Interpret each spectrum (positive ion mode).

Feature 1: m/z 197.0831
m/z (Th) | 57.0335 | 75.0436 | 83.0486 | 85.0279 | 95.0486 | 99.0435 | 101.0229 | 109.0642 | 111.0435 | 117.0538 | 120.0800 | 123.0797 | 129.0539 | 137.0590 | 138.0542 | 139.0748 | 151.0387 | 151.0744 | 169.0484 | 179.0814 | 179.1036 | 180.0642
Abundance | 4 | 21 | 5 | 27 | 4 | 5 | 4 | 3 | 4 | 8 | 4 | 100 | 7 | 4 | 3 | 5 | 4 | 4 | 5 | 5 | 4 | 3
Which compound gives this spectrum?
Ion formula C7H17O4S+; adduct and structure open. Another ion of the same compound would help confirm this. Much of the strong signal is not assigned to this ion. Retention time: 0.7 min.

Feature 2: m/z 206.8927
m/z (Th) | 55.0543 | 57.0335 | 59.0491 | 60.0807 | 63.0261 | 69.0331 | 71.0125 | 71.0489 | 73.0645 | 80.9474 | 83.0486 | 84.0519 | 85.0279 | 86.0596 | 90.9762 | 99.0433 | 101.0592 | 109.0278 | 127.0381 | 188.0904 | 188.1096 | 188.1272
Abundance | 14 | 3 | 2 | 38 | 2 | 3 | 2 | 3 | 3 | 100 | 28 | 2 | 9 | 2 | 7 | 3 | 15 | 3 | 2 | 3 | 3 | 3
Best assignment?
Likely salt cluster ion: CHO2Cl2Na4+. Confidence 0.92. Retention time: 0.6 min.

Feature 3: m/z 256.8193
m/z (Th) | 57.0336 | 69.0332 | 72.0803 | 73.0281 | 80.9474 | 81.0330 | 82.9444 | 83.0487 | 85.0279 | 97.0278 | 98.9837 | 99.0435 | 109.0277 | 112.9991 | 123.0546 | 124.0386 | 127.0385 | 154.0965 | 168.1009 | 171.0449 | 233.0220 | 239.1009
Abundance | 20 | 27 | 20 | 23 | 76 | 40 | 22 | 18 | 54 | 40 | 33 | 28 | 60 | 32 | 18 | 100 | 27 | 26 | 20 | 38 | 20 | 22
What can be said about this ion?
Likely inorganic or metal-containing ion. A better scan would help confirm this. Confidence 0.78. Retention time: 0.7 min.

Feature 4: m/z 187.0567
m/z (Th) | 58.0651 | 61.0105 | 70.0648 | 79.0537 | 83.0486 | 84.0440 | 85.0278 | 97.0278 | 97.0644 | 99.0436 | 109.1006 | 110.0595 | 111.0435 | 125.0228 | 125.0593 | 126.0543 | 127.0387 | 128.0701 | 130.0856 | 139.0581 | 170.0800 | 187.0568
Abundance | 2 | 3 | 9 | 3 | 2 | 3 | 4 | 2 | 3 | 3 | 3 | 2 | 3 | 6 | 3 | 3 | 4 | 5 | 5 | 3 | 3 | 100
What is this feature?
Fragments with one fitting formula: 110.0595 C6H8NO+, 84.0440 C4H6NO+. Retention time: 0.7 min.

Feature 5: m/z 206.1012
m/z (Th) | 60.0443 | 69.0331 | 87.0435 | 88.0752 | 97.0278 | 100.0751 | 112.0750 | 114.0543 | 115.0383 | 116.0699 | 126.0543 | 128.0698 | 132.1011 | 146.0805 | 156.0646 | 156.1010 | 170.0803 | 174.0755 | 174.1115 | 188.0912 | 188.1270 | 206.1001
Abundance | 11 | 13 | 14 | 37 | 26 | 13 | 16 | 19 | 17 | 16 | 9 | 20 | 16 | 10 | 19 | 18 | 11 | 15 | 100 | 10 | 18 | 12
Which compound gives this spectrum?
Likely formula C8H15NO5 ([M+H]+, ion C8H16NO5+). Confidence 0.94. Retention time: 0.9 min.
Peak assignments: 60.0443: C2H6NO+; 69.0331: C4H5O+; 87.0435: C4H7O2+; 88.0752: C4H10NO+; 97.0278: C5H5O2+; 100.0751: C5H10NO+; 112.0750: C6H10NO+ loss of C2H6O4; 114.0543: C5H8NO2+ loss of C3H8O3; 115.0383: C5H7O3+ loss of C3H9NO2; 116.0699: C5H10NO2+ loss of C3H6O3; 126.0543: C6H8NO2+ loss of C2H8O3; 128.0698: C6H10NO2+ loss of C2H6O3; 132.1011: C6H14NO2+ loss of C2H2O3; 146.0805: C6H12NO3+ loss of C2H4O2; 156.0646: C7H10NO3+ loss of CH6O2; 170.0803: C8H12NO3+ loss of 2 H2O; 174.0755: C7H12NO4+ loss of CH4O; 188.0912: C8H14NO4+ loss of H2O; 206.1001: precursor

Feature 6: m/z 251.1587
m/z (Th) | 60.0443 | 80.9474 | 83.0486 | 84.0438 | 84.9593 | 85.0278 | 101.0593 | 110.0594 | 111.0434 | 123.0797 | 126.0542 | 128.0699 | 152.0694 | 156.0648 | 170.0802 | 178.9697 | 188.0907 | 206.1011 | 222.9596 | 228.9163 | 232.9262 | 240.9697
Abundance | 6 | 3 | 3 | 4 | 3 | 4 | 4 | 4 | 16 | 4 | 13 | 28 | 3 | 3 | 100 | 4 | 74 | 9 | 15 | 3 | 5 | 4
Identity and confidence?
Likely formula C10H19NO5 ([M+NH4]+, ion C10H23N2O5+). Confidence 0.78. Retention time: 0.9 min.
Peak assignments: 60.0443: C2H6NO+; 111.0434: C6H7O2+; 126.0542: C6H8NO2+; 128.0699: C6H10NO2+; 170.0802: C8H12NO3+ loss of C2H11NO2; 188.0907: C8H14NO4+ loss of C2H9NO; 206.1011: C8H16NO5+ loss of C2H7N

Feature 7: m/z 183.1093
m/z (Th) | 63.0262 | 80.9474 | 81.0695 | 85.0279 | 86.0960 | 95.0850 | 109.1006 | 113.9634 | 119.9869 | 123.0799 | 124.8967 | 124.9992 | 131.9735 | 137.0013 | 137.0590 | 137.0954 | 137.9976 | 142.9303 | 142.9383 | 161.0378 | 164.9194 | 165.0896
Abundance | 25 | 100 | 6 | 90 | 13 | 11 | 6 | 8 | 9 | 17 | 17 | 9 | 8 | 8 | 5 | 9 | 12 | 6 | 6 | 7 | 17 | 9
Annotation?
Ion formula C7H16N2NaO2+; adduct and structure open. Another ion of the same compound would help confirm this. Much of the strong signal is not assigned to this ion. Retention time: 0.6 min.

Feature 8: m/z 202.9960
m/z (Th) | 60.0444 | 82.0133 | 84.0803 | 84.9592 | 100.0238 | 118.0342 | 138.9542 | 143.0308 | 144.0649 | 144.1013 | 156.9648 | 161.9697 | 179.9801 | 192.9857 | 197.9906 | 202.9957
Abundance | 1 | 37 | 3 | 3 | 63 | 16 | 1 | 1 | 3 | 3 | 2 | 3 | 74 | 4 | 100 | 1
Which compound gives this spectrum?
Likely magnesium adduct ion: MgC4H7N2O4S+. Confidence 0.50. Retention time: 0.6 min.

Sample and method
Source given for the study: environmental samples
Material: algae extract 5% in marine DOM
Method: laboratory 30
Extract: PPL solid-phase extraction
Data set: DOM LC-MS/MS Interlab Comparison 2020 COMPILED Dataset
